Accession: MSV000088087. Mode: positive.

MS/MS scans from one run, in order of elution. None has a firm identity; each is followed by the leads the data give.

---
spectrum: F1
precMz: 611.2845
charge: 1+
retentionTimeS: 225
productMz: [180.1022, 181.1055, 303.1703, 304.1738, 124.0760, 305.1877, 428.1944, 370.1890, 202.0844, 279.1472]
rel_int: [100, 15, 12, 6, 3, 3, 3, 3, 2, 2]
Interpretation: Ion C33H40N4NaO6+, likely [M+Na]+ of C33H40N4O6; structure open.
Fragment ions: 180.1022: C10H14NO2+ | 303.1703: C17H23N2O3+
Candidates for C33H40N4O6 [M+Na]+, with the chance of each: C=CC1=C(C)C(Cc2[nH]c(Cc3[nH]c(CC4NC(=O)C(C)=C4C=C)c(C)c3CCC(=O)O)c(CCC(=O)O)c2C)NC1=O, p=0.23 | other, p=0.77

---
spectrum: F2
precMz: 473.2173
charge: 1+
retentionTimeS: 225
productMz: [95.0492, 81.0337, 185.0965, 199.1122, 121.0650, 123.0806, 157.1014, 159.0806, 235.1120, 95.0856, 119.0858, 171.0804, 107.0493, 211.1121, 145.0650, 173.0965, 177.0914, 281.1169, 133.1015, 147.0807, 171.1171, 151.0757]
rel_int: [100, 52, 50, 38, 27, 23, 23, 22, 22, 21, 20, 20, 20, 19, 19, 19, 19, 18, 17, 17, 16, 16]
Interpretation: Ion C26H33O8+, likely [M+H]+ of C26H32O8; structure open.
Fragment ions: 81.0337: C5H5O+ | 95.0492: C6H7O+ | 95.0856: C7H11+ | 107.0493: C7H7O+ | 119.0858: C9H11+ | 121.0650: C8H9O+ | 123.0806: C8H11O+ | 133.1015: C10H13+ | 145.0650: C10H9O+ | 147.0807: C10H11O+ | 151.0757: C9H11O2+ | 157.1014: C12H13+ | 159.0806: C11H11O+ | 171.0804: C12H11O+ | 171.1171: C13H15+ | 173.0965: C12H13O+ | 177.0914: C11H13O2+ | 185.0965: C13H13O+ | 199.1122: C14H15O+ | 211.1121: C15H15O+ | 235.1120: C17H15O+ | 281.1169: C18H17O3+
Candidates for C26H32O8 [M+H]+, with the chance of each: deoxylimonoic acid, CC1=C2CC(=O)OC(c3ccoc3)C2(C)CCC1C12COC(=O)CC1OC(C)(C)C2CC(=O)O, p=0.26 | C=C1C2CCC3(C)C(c4ccoc4)OC(=O)CC13OC1CC(=O)OC(C)(C)C(C(=O)OC)C12C, p=0.06 | CC1(C)OC2CC(=O)OCC23C1CC(=O)C1(C)C3CCC2(C)C(c3ccoc3)OC(=O)CC21O, p=0.04 | C=C1C2CCC3(C)C(c4ccoc4)OC(=O)CC13OC1CC(=O)C(C)(C)C(C(O)C(=O)O)C12C, p=0.04 | other, p=0.60

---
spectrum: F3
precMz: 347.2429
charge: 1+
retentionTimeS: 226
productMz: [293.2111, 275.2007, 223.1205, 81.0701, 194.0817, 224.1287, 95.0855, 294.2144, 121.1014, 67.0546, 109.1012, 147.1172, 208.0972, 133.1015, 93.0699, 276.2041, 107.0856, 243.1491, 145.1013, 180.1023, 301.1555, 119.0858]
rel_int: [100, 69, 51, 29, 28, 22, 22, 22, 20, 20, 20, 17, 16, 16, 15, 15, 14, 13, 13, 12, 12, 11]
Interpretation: Ion C18H35O6+, likely [M+H]+ of C18H34O6; structure open.
Fragment ions: 67.0546: C5H7+ | 81.0701: C6H9+ | 93.0699: C7H9+ | 95.0855: C7H11+ | 107.0856: C8H11+ | 109.1012: C8H13+ | 119.0858: C9H11+ | 121.1014: C9H13+ | 133.1015: C10H13+ | 145.1013: C11H13+ | 147.1172: C11H15+ | 275.2007: C18H27O2+ (H8O4 lost) | 293.2111: C18H29O3+ (3 H2O lost)
Candidates for C18H34O6 [M+H]+, with the chance of each: Phloionic acid, O=C(O)CCCCCCCC(O)C(O)CCCCCCCC(=O)O, p=0.23 | 13-(2,3-dihydroxycyclopentyl)-6,7-dihydroxytridecanoic acid, O=C(O)CCCCC(O)C(O)CCCCCCC1CCC(O)C1O, p=0.03 | other, p=0.74

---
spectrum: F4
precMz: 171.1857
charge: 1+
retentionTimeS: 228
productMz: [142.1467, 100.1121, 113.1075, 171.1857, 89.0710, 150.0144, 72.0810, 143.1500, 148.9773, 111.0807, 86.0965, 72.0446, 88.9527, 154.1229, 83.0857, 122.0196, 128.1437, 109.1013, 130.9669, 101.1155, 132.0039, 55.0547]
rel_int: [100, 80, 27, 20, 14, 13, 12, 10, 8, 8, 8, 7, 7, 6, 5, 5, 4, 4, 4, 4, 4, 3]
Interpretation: Ion C10H23N2+, likely [M+H]+ of C10H22N2; structure open.
Fragment ions: 72.0810: C4H10N+ (C6H13N lost) | 83.0857: C6H11+ (C4H12N2 lost) | 86.0965: C5H12N+ (C5H11N lost) | 100.1121: C6H14N+ (C4H9N lost) | 113.1075: C6H13N2+ (C4H10 lost) | 128.1437: C8H18N+ (C2H5N lost) | 171.1857: C10H23N2+ precursor

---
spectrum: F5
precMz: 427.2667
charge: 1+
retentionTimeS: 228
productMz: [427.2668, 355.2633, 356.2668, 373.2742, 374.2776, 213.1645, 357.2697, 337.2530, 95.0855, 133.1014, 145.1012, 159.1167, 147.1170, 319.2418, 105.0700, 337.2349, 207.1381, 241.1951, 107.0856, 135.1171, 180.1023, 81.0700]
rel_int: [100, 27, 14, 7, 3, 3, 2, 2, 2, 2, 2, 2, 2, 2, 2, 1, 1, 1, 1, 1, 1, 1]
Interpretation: Ion formula C21H40NaO7+; adduct and structure open. Another ion of the same compound would help confirm this.

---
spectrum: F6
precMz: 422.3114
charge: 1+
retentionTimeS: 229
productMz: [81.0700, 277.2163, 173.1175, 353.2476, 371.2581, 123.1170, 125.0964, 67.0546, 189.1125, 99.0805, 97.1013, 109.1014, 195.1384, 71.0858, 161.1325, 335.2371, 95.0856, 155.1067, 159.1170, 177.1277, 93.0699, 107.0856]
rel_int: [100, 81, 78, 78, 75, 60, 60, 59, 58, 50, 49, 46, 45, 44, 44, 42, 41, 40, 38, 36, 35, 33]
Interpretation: Probably MG 18:1;O3, C21H40O7, as [M+NH4]+.
Fragment ions: 67.0546: C5H7+ | 71.0858: C5H11+ | 81.0700: C6H9+ | 93.0699: C7H9+ | 95.0856: C7H11+ | 97.1013: C7H13+ | 99.0805: C6H11O+ | 107.0856: C8H11+ | 109.1014: C8H13+ | 123.1170: C9H15+ | 125.0964: C8H13O+ | 155.1067: C9H15O2+ | 159.1170: C12H15+ | 161.1325: C12H17+ | 173.1175: C9H17O3+ | 177.1277: C12H17O+ | 189.1125: C9H17O4+ | 195.1384: C12H19O2+ | 277.2163: C18H29O2+

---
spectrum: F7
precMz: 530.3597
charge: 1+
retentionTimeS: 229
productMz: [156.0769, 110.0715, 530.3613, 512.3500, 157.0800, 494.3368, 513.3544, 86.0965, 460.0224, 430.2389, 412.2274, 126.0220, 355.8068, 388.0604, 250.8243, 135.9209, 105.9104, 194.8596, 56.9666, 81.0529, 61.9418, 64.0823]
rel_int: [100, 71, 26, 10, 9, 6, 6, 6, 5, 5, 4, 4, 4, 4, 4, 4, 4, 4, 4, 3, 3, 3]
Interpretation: [M+H]+ of C30H47N3O5; probably His-CDCA, CC(CCC(=O)NC(Cc1cnc[nH]1)C(=O)O)C1CCC2C3C(O)CC4CC(O)CCC4(C)C3CCC12C or a near isomer. Likely class: Steroids and steroid derivatives.
Fragment ions: 86.0965: C5H12N+ | 110.0715: C5H8N3+ | 156.0769: C6H10N3O2+ | 512.3500: C30H46N3O4+ (H2O lost) | 530.3613: C30H48N3O5+ precursor

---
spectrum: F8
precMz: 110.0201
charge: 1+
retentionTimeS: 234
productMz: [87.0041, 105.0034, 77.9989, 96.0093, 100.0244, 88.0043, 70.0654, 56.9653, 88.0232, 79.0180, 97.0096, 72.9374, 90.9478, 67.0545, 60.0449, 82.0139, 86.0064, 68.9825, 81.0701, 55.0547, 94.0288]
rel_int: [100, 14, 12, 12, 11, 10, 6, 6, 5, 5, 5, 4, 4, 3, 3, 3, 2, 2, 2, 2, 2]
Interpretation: Likely magnesium adduct ion: MgC2H4N3O+. A better scan would help confirm this.

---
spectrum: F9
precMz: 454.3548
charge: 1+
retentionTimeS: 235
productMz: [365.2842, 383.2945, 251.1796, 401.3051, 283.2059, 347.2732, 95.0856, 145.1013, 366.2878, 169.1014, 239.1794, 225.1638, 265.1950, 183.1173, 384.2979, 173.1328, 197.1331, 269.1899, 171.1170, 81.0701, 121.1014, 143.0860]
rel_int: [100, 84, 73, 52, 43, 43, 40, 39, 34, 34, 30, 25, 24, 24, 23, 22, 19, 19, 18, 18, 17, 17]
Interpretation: Ion C26H48NO5+, likely [M+NH4]+ of C26H44O5; structure open.
Fragment ions: 81.0701: C6H9+ | 95.0856: C7H11+ | 121.1014: C9H13+ | 143.0860: C11H11+ | 145.1013: C11H13+ | 169.1014: C13H13+ | 171.1170: C13H15+ | 173.1328: C13H17+ | 183.1173: C14H15+ | 197.1331: C15H17+ | 225.1638: C17H21+ | 239.1794: C18H23+ | 365.2842: C26H37O+ (H11NO4 lost) | 383.2945: C26H39O2+ (H9NO3 lost) | 401.3051: C26H41O3+ (2 H2O + NH3 lost)

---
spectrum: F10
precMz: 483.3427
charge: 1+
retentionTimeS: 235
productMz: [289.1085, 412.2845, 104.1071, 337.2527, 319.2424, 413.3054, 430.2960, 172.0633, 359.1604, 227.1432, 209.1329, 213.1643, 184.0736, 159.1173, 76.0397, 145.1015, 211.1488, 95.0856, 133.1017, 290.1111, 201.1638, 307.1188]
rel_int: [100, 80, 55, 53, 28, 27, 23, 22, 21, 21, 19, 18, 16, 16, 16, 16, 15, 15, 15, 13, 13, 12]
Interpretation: Ion formula C26H47N2O6+; adduct and structure open.
Fragment ions: 76.0397: C2H6NO2+ | 95.0856: C7H11+ | 104.1071: C5H14NO+ | 133.1017: C10H13+ | 145.1015: C11H13+ | 159.1173: C12H15+ | 172.0633: C10H8N2O+• | 184.0736: C9H12O4+• | 201.1638: C15H21+ | 209.1329: C16H17+ | 211.1488: C16H19+ | 213.1643: C16H21+ | 227.1432: C16H19O+ | 319.2424: C24H31+ | 337.2527: C24H33O+ | 412.2845: C26H38NO3+ (H9NO3 lost) | 430.2960: C26H40NO4+ (2 H2O + NH3 lost)

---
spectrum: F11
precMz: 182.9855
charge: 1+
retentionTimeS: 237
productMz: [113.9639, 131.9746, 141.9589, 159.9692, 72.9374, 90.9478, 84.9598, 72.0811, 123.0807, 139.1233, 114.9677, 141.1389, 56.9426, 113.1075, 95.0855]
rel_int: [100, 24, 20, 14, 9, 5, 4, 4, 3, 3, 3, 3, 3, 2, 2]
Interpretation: Likely inorganic or metal-containing ion.

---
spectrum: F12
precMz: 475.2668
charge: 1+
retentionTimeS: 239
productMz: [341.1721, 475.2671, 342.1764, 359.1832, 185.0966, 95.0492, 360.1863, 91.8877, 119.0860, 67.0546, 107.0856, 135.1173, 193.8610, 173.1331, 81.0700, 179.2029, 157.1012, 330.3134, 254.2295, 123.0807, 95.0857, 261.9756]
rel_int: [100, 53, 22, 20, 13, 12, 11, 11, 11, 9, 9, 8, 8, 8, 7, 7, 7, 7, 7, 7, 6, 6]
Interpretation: Ion C25H40NaO7+, likely [M+Na]+ of C25H40O7; structure open.
Fragment ions: 67.0546: C5H7+ | 81.0700: C6H9+ | 95.0492: C6H7O+ | 95.0857: C7H11+ | 107.0856: C8H11+ | 119.0860: C9H11+ | 123.0807: C8H11O+ | 135.1173: C10H15+ | 157.1012: C12H13+ | 173.1331: C13H17+ | 185.0966: C13H13O+ | 341.1721: C19H26NaO4+ | 359.1832: C19H28NaO5+ | 475.2671: C25H40NaO7+ precursor
Candidates for C25H40O7 [M+Na]+, with the chance of each: CCC(C)(C)C(=O)OC1CC(CO)C=C2C=CC(C)C(CCC(O)CC(O)CC(=O)O)C21, p=0.22 | CCC(C)(C)C(=O)OC1CC(C)C(O)C2=CC(O)C(C)C(CCC3CC(O)CC(=O)O3)C21, p=0.15 | other, p=0.63

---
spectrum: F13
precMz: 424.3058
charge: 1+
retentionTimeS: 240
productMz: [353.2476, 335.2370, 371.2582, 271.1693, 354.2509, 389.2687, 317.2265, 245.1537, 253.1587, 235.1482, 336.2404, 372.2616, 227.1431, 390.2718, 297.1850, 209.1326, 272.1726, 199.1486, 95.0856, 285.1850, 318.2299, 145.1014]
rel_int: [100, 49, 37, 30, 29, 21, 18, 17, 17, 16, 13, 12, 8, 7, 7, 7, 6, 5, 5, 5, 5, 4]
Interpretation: [M+NH4]+ of C24H38O5; best candidate, uncertain: 7-Ketodeoxycholic acid, CC(CCC(=O)O)C1CCC2C3C(=O)CC4CC(O)CCC4(C)C3CC(O)C12C.
Fragment ions: 95.0856: C7H11+ | 145.1014: C11H13+ | 199.1486: C15H19+ | 209.1326: C16H17+ | 227.1431: C16H19O+ | 335.2370: C24H31O+ (H11NO4 lost) | 353.2476: C24H33O2+ (H9NO3 lost) | 371.2582: C24H35O3+ (2 H2O + NH3 lost) | 389.2687: C24H37O4+ (H2O + NH3 lost)
Candidates for C24H38O5 [M+NH4]+, with the chance of each: 7-Ketodeoxycholic acid, CC(CCC(=O)O)C1CCC2C3C(=O)CC4CC(O)CCC4(C)C3CC(O)C12C, p=0.67 | other, p=0.33

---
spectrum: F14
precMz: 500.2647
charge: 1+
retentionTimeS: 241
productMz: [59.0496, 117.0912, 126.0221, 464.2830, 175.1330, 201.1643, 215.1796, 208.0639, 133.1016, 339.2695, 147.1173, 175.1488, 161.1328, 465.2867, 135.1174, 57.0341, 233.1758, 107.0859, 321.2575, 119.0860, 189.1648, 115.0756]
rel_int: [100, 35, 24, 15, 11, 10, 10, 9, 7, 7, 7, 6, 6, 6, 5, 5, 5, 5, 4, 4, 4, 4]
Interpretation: Fragments with one fitting formula: 161.1328 C12H17+, 147.1173 C11H15+, 135.1174 C10H15+, 133.1016 C10H13+, 117.0912 C6H13O2+, 107.0859 C8H11+, 59.0496 C3H7O+. Formula: undetermined. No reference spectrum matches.

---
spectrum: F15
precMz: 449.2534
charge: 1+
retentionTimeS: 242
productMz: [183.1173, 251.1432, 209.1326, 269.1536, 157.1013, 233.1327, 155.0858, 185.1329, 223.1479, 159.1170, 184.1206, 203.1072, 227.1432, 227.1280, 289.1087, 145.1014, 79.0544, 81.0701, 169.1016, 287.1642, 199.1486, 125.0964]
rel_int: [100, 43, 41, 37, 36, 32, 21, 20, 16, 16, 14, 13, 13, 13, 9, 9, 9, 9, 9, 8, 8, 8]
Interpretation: [M+H]+ of C25H36O7; a weak lead is CCC(C)(C)C(=O)OC1CC(C(=O)O)C=C2C=CC(C)C(CCC3CC(O)CC(=O)O3)C21 or something close to it.
Fragment ions: 79.0544: C6H7+ | 81.0701: C6H9+ | 125.0964: C8H13O+ | 145.1014: C11H13+ | 155.0858: C12H11+ | 157.1013: C12H13+ | 159.1170: C12H15+ | 169.1016: C13H13+ | 183.1173: C14H15+ | 185.1329: C14H17+ | 199.1486: C15H19+ | 203.1072: C13H15O2+ | 209.1326: C16H17+ | 223.1479: C17H19+ | 227.1280: C12H19O4+ | 227.1432: C16H19O+ | 233.1327: C18H17+ | 269.1536: C18H21O2+ | 287.1642: C18H23O3+
Candidates for C25H36O7 [M+H]+, with the chance of each: CCC(C)(C)C(=O)OC1CC(C(=O)O)C=C2C=CC(C)C(CCC3CC(O)CC(=O)O3)C21, p=0.26 | CCC(C)(C)C(=O)OC1(C(=O)O)CC=CC2=CCC(C)C(CCC3CC(O)CC(=O)O3)C21, p=0.05 | other, p=0.69

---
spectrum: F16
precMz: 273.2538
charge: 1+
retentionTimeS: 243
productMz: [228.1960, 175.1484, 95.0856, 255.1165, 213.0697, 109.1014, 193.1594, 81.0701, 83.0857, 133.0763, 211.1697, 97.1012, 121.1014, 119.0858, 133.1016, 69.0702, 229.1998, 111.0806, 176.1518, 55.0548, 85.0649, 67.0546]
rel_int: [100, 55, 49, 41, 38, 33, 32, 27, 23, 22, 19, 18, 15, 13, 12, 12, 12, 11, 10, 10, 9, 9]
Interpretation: Precursor loses C2H7N to 228.1960. Fragments with one fitting formula: 109.1014 C8H13+, 97.1012 C7H13+, 95.0856 C7H11+, 85.0649 C5H9O+, 83.0857 C6H11+, 81.0701 C6H9+, 69.0702 C5H9+, 67.0546 C5H7+, 55.0548 C4H7+. Tentative formulas, best first: C15H33N2O2+ 0.15. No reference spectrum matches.

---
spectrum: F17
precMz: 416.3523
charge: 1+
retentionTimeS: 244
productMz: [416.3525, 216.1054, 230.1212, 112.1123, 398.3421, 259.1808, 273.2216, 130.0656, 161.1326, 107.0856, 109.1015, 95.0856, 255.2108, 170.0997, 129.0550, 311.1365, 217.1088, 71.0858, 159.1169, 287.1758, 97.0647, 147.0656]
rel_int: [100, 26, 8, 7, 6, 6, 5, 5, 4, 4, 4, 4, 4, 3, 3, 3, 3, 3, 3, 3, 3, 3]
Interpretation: Ion formula probably C27H46NO2+.

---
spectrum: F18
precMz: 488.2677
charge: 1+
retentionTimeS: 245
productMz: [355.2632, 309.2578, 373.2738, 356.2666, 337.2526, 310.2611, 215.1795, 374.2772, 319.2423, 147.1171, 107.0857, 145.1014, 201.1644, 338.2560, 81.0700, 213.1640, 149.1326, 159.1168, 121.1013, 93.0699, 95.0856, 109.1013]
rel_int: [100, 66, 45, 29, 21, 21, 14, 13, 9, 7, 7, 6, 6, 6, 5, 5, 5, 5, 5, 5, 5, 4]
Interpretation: Ion C24H42NO7S+, likely [M+NH4]+ of C24H38O7S; structure open.

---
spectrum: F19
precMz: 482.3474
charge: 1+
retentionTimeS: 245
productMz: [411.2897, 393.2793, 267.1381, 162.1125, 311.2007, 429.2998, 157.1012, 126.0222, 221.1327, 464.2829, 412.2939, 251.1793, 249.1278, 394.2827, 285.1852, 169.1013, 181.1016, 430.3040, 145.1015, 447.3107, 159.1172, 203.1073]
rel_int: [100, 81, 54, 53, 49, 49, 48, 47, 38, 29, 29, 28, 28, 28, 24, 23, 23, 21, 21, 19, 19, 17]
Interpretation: Ion formula probably C27H48NO6+.
Fragment ions: 145.1015: C11H13+ | 157.1012: C12H13+ | 159.1172: C12H15+ | 162.1125: C7H16NO3+ | 169.1013: C13H13+ | 181.1016: C14H13+ | 203.1073: C13H15O2+ | 221.1327: C17H17+ | 249.1278: C18H17O+ | 251.1793: C19H23+ | 393.2793: C27H37O2+ (H11NO4 lost) | 411.2897: C27H39O3+ (H9NO3 lost) | 429.2998: C27H41O4+ (2 H2O + NH3 lost) | 447.3107: C27H43O5+ (H2O + NH3 lost)

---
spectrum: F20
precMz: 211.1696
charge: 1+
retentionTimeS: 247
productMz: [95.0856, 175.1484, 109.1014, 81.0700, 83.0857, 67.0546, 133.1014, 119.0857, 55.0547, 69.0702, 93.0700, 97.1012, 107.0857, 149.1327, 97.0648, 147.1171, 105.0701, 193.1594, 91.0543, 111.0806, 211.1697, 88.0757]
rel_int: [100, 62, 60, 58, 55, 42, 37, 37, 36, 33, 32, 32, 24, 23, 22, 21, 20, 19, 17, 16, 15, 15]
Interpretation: Probably FA 13:1;O, C13H24O3, as [M+H-H2O]+.
Fragment ions: 55.0547: C4H7+ | 67.0546: C5H7+ | 69.0702: C5H9+ | 81.0700: C6H9+ | 83.0857: C6H11+ | 91.0543: C7H7+ | 93.0700: C7H9+ | 95.0856: C7H11+ | 97.0648: C6H9O+ | 97.1012: C7H13+ | 105.0701: C8H9+ | 107.0857: C8H11+ | 109.1014: C8H13+ | 111.0806: C7H11O+ | 133.1014: C10H13+ (C3H10O2 lost) | 147.1171: C11H15+ (C2H8O2 lost) | 149.1327: C11H17+ (C2H6O2 lost) | 175.1484: C13H19+ (2 H2O lost) | 193.1594: C13H21O+ (H2O lost) | 211.1697: C13H23O2+ precursor

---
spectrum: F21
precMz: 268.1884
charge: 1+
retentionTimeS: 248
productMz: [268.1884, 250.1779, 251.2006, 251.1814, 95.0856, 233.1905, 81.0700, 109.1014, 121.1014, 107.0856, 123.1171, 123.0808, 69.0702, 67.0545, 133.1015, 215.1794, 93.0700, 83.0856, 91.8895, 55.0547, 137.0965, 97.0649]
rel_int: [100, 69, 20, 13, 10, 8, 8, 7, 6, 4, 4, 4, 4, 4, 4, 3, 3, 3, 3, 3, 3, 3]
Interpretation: Precursor loses H2O to 250.1779. Fragments with one fitting formula: 69.0702 C5H9+, 67.0545 C5H7+. Tentative formulas, best first: C13H27NNaO3+ 0.25. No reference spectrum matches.

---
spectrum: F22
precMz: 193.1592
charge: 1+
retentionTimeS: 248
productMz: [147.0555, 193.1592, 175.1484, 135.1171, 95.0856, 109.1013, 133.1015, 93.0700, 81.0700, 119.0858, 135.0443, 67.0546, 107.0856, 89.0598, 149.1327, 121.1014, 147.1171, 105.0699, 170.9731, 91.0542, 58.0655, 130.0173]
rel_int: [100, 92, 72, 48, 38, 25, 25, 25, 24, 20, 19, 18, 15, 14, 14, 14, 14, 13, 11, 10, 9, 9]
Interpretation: Ion formula probably C13H21O+. Possibly formed in the source.
Fragment ions: 67.0546: C5H7+ | 81.0700: C6H9+ | 91.0542: C7H7+ | 93.0700: C7H9+ | 95.0856: C7H11+ (C6H10O lost) | 105.0699: C8H9+ (C5H12O lost) | 107.0856: C8H11+ (C5H10O lost) | 109.1013: C8H13+ (C5H8O lost) | 119.0858: C9H11+ (C4H10O lost) | 121.1014: C9H13+ (C4H8O lost) | 133.1015: C10H13+ (C3H8O lost) | 135.1171: C10H15+ (C3H6O lost) | 147.1171: C11H15+ (C2H6O lost) | 149.1327: C11H17+ (C2H4O lost) | 175.1484: C13H19+ (H2O lost) | 193.1592: C13H21O+ precursor
